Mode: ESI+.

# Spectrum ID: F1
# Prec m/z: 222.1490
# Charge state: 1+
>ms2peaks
91.055(100.00) C7H7+
222.149(98.97) C13H20NO2+ (precursor)
130.086(22.63) C6H12NO2+ (C7H8 lost)
120.081(11.91) C8H10N+
92.058(9.06)
200.972(9.06)
87.045(8.19) C4H7O2+
166.086(6.75) C9H12NO2+ (C4H8 lost)
101.060(6.70) C5H9O2+
183.013(6.39)
99.045(6.32) C5H7O2+
183.099(6.21)
155.975(5.93)
206.079(5.67)
111.044(5.51) C6H7O2+
136.112(5.44) C9H14N+ (C4H6O2 lost)
168.997(5.37)
129.055(5.14)
177.957(4.69)
178.086(4.50) C10H12NO2+ (C3H8 lost)
203.023(4.07)
83.050(3.98)
147.065(3.73)
156.997(3.65)
197.028(3.57)
107.086(3.21)
89.060(3.19)
204.063(3.07)
END
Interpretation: Best ion formula, uncertain: C13H20NO2+. Elutes at 56 s.

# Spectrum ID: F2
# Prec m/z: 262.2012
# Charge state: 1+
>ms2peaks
86.097(100.00) C5H12N+
262.201(64.55) C13H28NO4+ (precursor)
146.117(45.90) C7H16NO2+
87.100(6.36)
147.121(4.38)
END
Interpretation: Ion C13H28NO4+, likely [M+H]+ of C13H27NO4; structure open. Elutes at 73 s.

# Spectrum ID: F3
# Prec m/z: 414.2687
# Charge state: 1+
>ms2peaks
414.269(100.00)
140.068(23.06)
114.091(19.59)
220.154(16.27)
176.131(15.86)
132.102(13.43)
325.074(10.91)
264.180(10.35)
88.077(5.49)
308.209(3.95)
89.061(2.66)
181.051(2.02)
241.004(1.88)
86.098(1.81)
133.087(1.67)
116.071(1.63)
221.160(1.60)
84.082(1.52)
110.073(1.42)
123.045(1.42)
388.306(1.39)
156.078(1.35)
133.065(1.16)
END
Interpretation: Low-mass fragments fit 132.102 C6H14NO2+, 116.071 C5H10NO2+, 114.091 C6H12NO+. Elutes at 93 s.

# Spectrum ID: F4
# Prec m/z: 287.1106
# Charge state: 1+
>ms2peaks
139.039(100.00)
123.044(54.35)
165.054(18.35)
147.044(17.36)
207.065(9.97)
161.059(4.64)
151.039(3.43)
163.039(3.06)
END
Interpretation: Low-mass fragments fit 139.039 C7H7O3+, 123.044 C7H7O2+. Elutes at 104 s.

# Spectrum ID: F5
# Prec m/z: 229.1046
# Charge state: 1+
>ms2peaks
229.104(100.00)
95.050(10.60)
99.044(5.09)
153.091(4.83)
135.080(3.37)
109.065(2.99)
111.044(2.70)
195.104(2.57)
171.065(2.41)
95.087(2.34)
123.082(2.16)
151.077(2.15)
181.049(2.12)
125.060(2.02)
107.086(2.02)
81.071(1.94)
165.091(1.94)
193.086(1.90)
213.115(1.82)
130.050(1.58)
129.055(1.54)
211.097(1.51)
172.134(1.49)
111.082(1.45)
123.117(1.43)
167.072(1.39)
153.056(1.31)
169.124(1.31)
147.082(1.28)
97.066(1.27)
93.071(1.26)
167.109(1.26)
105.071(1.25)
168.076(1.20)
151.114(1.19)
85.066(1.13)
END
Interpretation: Best ion formula, uncertain: C9H18NaO5+. This spectrum alone may not be enough to confirm it. Elutes at 105 s.

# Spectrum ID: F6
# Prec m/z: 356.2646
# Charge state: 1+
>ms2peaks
311.206(100.00) C14H31O7+ (C2H7N lost)
89.060(84.57) C4H9O2+
133.086(67.38)
99.081(59.23) C6H11O+
87.044(37.35) C4H7O2+
143.107(33.45) C8H15O2+
187.133(26.73) C10H19O3+
81.070(20.12) C6H9+
312.210(19.19)
293.195(12.89) C14H29O6+ (C2H9NO lost)
151.096(12.55) C6H15O4+
107.071(10.44) C4H11O3+
103.076(8.94) C5H11O2+
99.044(8.07) C5H7O2+
90.064(7.03)
123.044(6.85) C7H7O2+
131.072(6.82)
101.060(6.33) C5H9O2+
249.169(6.20)
83.086(6.08) C6H11+
205.143(5.94)
109.065(5.73) C7H9O+
100.085(5.66)
161.119(5.65)
311.172(5.63)
177.115(5.41)
134.091(5.27)
83.050(4.57)
231.162(4.40)
107.087(4.32)
95.050(4.21)
131.108(4.11)
135.082(4.10)
123.082(4.05)
117.092(4.03)
97.066(3.80)
END
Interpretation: Ion C16H38NO7+, likely [M+NH4]+ of C16H34O7; structure open. Likely class: Organooxygen compounds. Elutes at 138 s.

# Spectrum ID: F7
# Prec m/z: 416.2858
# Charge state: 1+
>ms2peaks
89.060(100.00) C4H9O2+
133.086(69.43)
181.049(23.08) C9H9O4+
177.112(21.01) C8H17O4+
167.070(13.10) C9H11O3+
103.076(12.89) C5H11O2+
399.258(11.29) C18H39O9+ (NH3 lost)
147.102(10.39) C7H15O3+
87.045(9.81) C4H7O2+
191.130(7.78)
90.064(6.08)
134.089(4.86)
400.265(4.38)
283.176(4.15) C12H27O7+
99.045(3.69)
239.152(3.43)
131.070(3.35)
173.059(3.27)
233.081(3.20)
107.071(3.16)
86.098(3.09)
END
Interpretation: Ion C18H42NO9+, likely [M+NH4]+ of C18H38O9; structure open. Likely class: Organooxygen compounds. Elutes at 147 s.

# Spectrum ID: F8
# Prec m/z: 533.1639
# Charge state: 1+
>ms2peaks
533.162(100.00) C24H30NaO12+ (precursor)
89.060(30.57) C4H9O2+
103.076(26.05) C5H11O2+
133.087(20.59)
133.103(13.71)
147.101(10.96) C7H15O3+
191.146(7.54)
137.096(7.46) C9H13O+
272.109(6.40)
177.112(5.17) C8H17O4+
209.157(4.71)
87.045(3.59) C4H7O2+
517.321(3.58)
193.162(3.23)
181.050(3.17) C9H9O4+
365.084(3.02) C15H18NaO9+
211.172(2.46)
135.118(2.11)
121.103(2.10)
109.103(2.01)
149.134(1.98)
107.087(1.92)
137.062(1.84)
190.062(1.83)
131.072(1.61)
99.046(1.58)
85.030(1.49)
134.106(1.48)
151.041(1.43)
135.082(1.41)
447.356(1.40)
109.066(1.37)
192.149(1.37)
267.161(1.36)
134.091(1.30)
95.050(0.99)
END
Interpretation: Ion C24H30NaO12+, likely [M+Na]+ of C24H30O12; structure open. A better scan would help confirm this. Elutes at 158 s.

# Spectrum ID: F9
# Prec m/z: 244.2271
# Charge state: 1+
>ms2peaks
244.227(100.00) C14H30NO2+ (precursor)
188.164(35.52) C10H22NO2+ (C4H8 lost)
142.159(13.31) C9H20N+
132.102(4.82) C6H14NO2+
86.097(4.66) C5H12N+
100.112(4.64) C6H14N+
121.101(4.60) C9H13+
189.168(4.50)
163.112(3.34)
227.127(3.27)
139.112(2.91)
198.185(2.75) C12H24NO+ (C2H6O lost)
135.117(1.70)
81.070(1.68) C6H9+
107.086(1.49) C8H11+
143.163(1.44)
181.123(1.38)
198.148(1.34)
95.086(1.34)
145.101(1.33)
185.117(1.29)
113.060(1.26)
186.148(1.25)
93.070(1.17)
208.105(1.08)
END
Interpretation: Ion C14H30NO2+, likely [M+H]+ of C14H29NO2; structure open. Elutes at 173 s.
Structure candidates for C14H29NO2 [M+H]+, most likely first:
tributyl(carboxymethyl)azanium, CCCC[N+](CCCC)(CCCC)CC(=O)[O-] (0.13)
something else (0.87)

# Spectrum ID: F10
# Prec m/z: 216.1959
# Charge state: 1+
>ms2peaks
216.196(100.00) C12H26NO2+ (precursor)
198.149(27.08)
104.071(21.97) C4H10NO2+
135.117(6.88) C10H15+ (C2H11NO2 lost)
152.143(5.50) C10H18N+ (C2H8O2 lost)
199.151(4.45)
153.127(3.53) C10H17O+ (C2H9NO lost)
141.091(2.63)
170.154(2.23) C10H20NO+ (C2H6O lost)
107.086(2.14) C8H11+
95.086(2.01) C7H11+
159.117(1.59)
180.138(1.57)
97.065(1.51) C6H9O+
113.096(1.40) C7H13O+
163.111(1.37)
93.070(1.32) C7H9+
81.070(1.27) C6H9+
105.075(1.05)
157.101(0.95)
187.076(0.91)
136.120(0.90)
100.076(0.87)
111.117(0.85)
83.086(0.85)
201.112(0.85)
END
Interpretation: The ion is C12H26NO2+. Elutes at 183 s.

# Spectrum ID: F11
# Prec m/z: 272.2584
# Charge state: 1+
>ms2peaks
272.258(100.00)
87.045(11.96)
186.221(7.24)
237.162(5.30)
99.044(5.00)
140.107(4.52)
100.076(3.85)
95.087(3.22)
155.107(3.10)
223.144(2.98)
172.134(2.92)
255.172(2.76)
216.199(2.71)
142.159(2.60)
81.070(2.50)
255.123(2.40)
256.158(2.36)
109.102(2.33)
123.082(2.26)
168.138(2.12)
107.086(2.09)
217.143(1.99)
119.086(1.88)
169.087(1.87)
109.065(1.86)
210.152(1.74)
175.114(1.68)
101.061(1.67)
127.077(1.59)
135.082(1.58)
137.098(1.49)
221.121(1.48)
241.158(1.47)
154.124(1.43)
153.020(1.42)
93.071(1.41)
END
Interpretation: The ion is C16H34NO2+. Elutes at 183 s.

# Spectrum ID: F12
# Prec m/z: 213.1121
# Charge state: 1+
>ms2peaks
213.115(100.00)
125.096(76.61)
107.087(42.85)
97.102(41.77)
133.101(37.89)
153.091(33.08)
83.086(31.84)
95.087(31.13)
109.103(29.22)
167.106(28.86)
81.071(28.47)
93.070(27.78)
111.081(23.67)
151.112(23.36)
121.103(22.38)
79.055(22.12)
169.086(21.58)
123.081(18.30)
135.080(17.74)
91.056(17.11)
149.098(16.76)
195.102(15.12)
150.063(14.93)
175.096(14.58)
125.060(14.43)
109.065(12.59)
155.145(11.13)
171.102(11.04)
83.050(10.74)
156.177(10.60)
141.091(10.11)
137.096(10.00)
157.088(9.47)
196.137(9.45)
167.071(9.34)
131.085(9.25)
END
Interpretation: Precursor loses H2O to 195.102, CH2O2 to 167.106, C2H4O2 to 153.091, C5H8O4 to 81.071. Low-mass fragments fit 171.102 C9H15O3+, 151.112 C10H15O+, 141.091 C8H13O2+, 137.096 C9H13O+, 135.080 C9H11O+, 125.096 C8H13O+, 125.060 C7H9O2+, 123.081 C8H11O+, 111.081 C7H11O+, 109.065 C7H9O+, 97.102 C7H13+, 93.070 C7H9+, 83.086 C6H11+, 79.055 C6H7+. Elutes at 186 s.

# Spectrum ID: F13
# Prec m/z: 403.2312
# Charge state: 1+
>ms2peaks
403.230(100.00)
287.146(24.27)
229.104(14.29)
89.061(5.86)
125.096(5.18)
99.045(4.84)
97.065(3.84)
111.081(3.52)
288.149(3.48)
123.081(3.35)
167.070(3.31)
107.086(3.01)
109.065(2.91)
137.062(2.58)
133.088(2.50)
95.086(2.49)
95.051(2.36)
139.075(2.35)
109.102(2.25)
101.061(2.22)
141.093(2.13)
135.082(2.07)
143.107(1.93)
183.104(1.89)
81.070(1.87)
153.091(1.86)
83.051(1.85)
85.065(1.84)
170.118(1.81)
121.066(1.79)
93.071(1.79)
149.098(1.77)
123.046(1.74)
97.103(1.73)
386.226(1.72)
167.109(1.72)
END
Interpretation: Low-mass fragments fit 170.118 C9H16NO2+, 143.107 C8H15O2+, 125.096 C8H13O+, 123.081 C8H11O+, 111.081 C7H11O+, 109.102 C8H13+, 109.065 C7H9O+, 107.086 C8H11+, 99.045 C5H7O2+, 97.065 C6H9O+, 95.086 C7H11+, 85.065 C5H9O+, 81.070 C6H9+. Elutes at 189 s.

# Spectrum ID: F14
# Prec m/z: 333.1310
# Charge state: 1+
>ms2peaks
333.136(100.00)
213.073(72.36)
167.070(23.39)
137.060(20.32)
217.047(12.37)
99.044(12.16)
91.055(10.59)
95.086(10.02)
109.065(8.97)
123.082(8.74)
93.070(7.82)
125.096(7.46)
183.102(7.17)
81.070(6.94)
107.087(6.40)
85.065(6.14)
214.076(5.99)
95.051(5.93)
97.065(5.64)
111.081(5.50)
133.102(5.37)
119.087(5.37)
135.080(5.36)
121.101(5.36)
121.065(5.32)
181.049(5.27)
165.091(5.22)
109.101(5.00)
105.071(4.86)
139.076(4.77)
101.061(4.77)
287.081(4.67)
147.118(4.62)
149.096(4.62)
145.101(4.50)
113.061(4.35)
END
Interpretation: Low-mass fragments fit 149.096 C10H13O+, 145.101 C11H13+, 139.076 C8H11O2+, 135.080 C9H11O+, 125.096 C8H13O+, 121.101 C9H13+, 121.065 C8H9O+, 111.081 C7H11O+, 109.101 C8H13+, 109.065 C7H9O+, 99.044 C5H7O2+, 97.065 C6H9O+, 95.086 C7H11+, 93.070 C7H9+, 91.055 C7H7+, 85.065 C5H9O+, 81.070 C6H9+. Tentative formulas, best first: C16H22NaO6+ (score 0.09, explains 88%). Elutes at 190 s.

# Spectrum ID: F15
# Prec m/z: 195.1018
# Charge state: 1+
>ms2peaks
177.091(100.00) C11H13O2+ (H2O lost)
195.102(67.97) C11H15O3+ (precursor)
107.087(57.91)
149.096(55.47) C10H13O+ (CH2O2 lost)
121.101(36.01) C9H13+ (C2H2O3 lost)
131.086(35.25) C10H11+ (CH2O2 + H2O lost)
99.044(24.08) C5H7O2+ (C6H8O lost)
93.071(19.48)
123.081(19.21) C8H11O+ (C3H4O2 lost)
105.035(17.58)
95.087(17.24)
135.080(15.80) C9H11O+ (C2H4O2 lost)
178.095(15.71)
89.060(15.56)
119.086(15.34) C9H11+ (C2H4O3 lost)
137.098(14.84)
135.117(14.59)
151.075(14.37) C9H11O2+ (C2H4O lost)
113.964(13.90)
81.070(13.68) C6H9+
135.044(13.33) C8H7O2+ (C3H8O lost)
79.055(13.26) C6H7+
109.065(13.12) C7H9O+ (C4H6O2 lost)
107.049(12.66) C7H7O+ (C4H8O2 lost)
137.061(11.90)
177.130(10.52)
133.101(9.84)
159.117(9.49)
95.049(8.76) C6H7O+
131.976(8.48)
91.055(8.29) C7H7+
151.112(8.29) C10H15O+ (CO2 lost)
105.071(8.12)
150.100(7.82)
169.124(7.70)
109.101(6.95) C8H13+ (C3H2O3 lost)
END
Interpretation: Ion C11H15O3+, likely [M+H]+ of C11H14O3; structure open. Elutes at 191 s.
Structure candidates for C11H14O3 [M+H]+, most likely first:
Dehydrololiolide, (R)-, CC1(C)CC(=O)CC2(C)OC(=O)C=C12 (0.26)
something else (0.74)

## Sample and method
Source given for the study: environmental samples
Instrument: Q Exactive
Setting: roommates apartment
Extract: 50% ethanol swab
Material: surface swab
Dataset: MS Human Habitat Group 4
Tags: Room, floor, furniture, environment
